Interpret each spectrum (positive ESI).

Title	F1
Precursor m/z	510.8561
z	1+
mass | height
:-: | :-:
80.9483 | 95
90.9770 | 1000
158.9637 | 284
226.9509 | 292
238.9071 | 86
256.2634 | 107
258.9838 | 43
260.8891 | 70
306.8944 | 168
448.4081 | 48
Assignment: Reads as inorganic or metal-containing ion. Eluted at 8.3 min.

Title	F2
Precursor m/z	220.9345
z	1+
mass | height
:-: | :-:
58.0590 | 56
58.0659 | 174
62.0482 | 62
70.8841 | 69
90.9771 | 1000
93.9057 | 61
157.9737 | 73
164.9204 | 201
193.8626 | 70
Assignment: Reads as inorganic or metal-containing ion. Eluted at 9.9 min.

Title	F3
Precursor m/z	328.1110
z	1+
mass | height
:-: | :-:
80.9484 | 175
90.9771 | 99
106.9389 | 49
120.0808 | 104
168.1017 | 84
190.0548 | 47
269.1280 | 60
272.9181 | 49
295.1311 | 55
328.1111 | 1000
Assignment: Best ion formula, uncertain: C17H18N3O2S+. This scan alone may not settle the call. Eluted at 3.2 min.

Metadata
Sample origin: Homo sapiens
Instrument: Q Exactive
Study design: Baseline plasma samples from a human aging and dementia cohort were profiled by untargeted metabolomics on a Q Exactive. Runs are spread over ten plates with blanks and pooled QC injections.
Sample: material: blood plasma
Data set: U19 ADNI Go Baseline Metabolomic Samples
Tags: plasma
